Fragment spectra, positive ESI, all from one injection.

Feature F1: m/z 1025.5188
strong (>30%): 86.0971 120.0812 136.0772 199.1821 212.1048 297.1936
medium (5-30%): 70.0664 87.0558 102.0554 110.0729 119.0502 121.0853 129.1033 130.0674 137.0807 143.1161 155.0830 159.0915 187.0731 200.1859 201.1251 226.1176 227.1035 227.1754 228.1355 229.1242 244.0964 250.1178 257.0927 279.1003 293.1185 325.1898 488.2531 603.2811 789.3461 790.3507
Ion formula probably C52H69N10O12+. Retention 307 s.

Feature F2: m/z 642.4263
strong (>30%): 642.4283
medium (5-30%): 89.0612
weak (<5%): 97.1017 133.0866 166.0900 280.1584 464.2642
Ion formula probably C31H64NO10S+. Retention 540 s.

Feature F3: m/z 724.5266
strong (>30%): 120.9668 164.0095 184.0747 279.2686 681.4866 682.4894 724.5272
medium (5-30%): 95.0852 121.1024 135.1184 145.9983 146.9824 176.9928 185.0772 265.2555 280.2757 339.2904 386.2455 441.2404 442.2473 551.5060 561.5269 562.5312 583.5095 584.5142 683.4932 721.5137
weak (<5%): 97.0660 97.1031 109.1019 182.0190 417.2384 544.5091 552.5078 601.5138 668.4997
Ion formula probably C39H76NNaO7P+. This scan alone may not settle the call. Retention 478 s.

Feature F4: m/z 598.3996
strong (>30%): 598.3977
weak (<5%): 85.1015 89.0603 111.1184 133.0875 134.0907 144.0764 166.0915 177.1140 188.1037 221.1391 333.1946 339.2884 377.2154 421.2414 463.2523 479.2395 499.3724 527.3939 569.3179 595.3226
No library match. No confident formula. Small ions: 144.0764 C5H10N3O2+, 111.1184 C8H15+, 89.0603 C4H9O2+, 85.1015 C6H13+. Commonly read as 89.0603 (polyethylene glycol unit), though other structures fit. Retention 542 s.

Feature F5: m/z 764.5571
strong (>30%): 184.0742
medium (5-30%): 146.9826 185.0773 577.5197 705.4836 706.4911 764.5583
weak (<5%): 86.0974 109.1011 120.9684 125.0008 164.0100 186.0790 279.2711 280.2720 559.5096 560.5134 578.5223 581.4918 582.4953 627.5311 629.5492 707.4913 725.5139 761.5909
Ion formula probably C42H80NNaO7P+. Retention 519 s.

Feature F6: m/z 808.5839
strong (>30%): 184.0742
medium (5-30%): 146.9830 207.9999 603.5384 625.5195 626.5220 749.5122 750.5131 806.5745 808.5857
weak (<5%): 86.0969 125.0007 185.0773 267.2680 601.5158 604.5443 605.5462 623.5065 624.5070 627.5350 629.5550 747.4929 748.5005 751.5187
Ion formula probably C44H84NNaO8P+. This scan alone may not settle the call. Retention 524 s.

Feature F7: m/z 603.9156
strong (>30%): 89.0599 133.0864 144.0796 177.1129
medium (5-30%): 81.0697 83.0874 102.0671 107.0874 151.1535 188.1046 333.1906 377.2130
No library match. No confident formula. Small ions: 89.0599 C4H9O2+, 81.0697 C6H9+. Commonly read as 89.0599 (polyethylene glycol unit), though other structures fit. Retention 505 s.

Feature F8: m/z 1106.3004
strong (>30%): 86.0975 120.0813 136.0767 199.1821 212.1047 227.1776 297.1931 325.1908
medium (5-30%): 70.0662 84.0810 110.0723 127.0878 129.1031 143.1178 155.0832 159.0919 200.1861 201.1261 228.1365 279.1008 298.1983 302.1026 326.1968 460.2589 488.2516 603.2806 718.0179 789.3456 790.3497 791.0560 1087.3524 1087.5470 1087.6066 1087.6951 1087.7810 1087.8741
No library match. No confident formula. Small ions: 159.0919 C10H11N2+, 120.0813 C8H10N+, 86.0975 C5H12N+, 84.0810 C5H10N+, 70.0662 C4H8N+. Commonly read as 159.0919 (tryptophan immonium), 120.0813 (phenylalanine immonium), 86.0975 (leucine or isoleucine immonium), though other structures fit. Retention 294 s.

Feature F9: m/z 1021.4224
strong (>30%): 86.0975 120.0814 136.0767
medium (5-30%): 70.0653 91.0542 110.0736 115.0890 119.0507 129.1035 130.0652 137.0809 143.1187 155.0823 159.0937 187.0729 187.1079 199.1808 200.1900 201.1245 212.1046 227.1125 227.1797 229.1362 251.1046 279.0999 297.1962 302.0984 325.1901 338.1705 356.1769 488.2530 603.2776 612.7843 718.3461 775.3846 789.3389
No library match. No confident formula. Small ions: 129.1035 C6H13N2O+, 120.0814 C8H10N+, 91.0542 C7H7+, 86.0975 C5H12N+, 70.0653 C4H8N+. Commonly read as 120.0814 (phenylalanine immonium), 86.0975 (leucine or isoleucine immonium), though other structures fit. Retention 327 s.

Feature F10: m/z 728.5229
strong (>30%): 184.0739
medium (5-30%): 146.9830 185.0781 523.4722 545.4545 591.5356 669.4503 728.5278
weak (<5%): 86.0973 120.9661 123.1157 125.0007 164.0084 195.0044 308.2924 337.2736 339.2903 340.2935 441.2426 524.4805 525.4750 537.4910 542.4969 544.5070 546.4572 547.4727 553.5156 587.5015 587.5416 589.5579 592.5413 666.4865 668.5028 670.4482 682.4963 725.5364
Likely formula C40H74NO8P ([M+H]+, ion C40H75NO8P+). Likely class: Glycerophospholipids. Retention 450 s.

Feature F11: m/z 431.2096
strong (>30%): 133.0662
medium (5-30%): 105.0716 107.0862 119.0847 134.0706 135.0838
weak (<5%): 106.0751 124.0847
Likely formula C24H30O7 ([M+H]+, ion C24H31O7+). Likely class: Benzene and substituted derivatives. Retention 348 s.

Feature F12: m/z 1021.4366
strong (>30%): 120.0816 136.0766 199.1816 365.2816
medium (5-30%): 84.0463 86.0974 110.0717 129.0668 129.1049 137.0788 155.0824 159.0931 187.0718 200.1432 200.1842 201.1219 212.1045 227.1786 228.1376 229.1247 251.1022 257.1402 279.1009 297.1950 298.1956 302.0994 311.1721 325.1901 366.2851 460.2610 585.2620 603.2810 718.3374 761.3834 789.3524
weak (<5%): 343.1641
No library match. No confident formula. Small ions: 120.0816 C8H10N+, 86.0974 C5H12N+. Commonly read as 120.0816 (phenylalanine immonium), 86.0974 (leucine or isoleucine immonium), though other structures fit. Retention 321 s.

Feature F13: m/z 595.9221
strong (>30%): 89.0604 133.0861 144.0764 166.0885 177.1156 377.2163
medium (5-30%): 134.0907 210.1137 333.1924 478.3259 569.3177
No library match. No confident formula. Small ions: 144.0764 C5H10N3O2+, 89.0604 C4H9O2+. Commonly read as 89.0604 (polyethylene glycol unit), though other structures fit. Retention 542 s.

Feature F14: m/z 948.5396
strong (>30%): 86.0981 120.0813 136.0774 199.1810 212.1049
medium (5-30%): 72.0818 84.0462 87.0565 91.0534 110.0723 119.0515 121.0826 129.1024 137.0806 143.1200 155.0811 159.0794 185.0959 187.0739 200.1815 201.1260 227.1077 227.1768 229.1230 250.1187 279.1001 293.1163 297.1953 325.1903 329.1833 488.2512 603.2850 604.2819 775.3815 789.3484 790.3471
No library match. No confident formula. Small ions: 136.0774 C8H10NO+, 120.0813 C8H10N+, 87.0565 C3H7N2O+, 72.0818 C4H10N+. Commonly read as 136.0774 (tyrosine immonium), 120.0813 (phenylalanine immonium), though other structures fit. Retention 318 s.

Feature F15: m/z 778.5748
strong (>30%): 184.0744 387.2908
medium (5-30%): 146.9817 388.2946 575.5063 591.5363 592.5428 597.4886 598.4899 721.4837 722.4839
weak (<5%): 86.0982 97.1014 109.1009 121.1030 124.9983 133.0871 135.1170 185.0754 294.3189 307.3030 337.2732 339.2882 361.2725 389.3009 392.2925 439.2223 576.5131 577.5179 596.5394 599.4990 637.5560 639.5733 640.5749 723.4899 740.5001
Ion formula probably C45H81NO7P+. Retention 496 s.

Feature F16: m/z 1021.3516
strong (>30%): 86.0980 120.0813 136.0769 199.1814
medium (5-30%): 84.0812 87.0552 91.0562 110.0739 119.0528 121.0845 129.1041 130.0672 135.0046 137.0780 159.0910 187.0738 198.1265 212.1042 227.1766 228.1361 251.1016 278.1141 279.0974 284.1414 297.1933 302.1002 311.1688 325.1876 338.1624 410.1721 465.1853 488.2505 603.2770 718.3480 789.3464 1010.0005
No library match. No confident formula. Small ions: 136.0769 C8H10NO+, 120.0813 C8H10N+, 87.0552 C3H7N2O+, 86.0980 C5H12N+, 84.0812 C5H10N+. Commonly read as 136.0769 (tyrosine immonium), 120.0813 (phenylalanine immonium), 86.0980 (leucine or isoleucine immonium), though other structures fit. Retention 328 s.

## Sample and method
Organism or sample type: Homo sapiens
Instrument: maXis
Preparation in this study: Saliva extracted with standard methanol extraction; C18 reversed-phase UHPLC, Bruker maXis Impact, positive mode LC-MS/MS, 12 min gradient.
Material: saliva
Extract: methanol
Time: time point 9
Project: SEED - Saliva Metabolomics
Keywords: SEED, Saliva
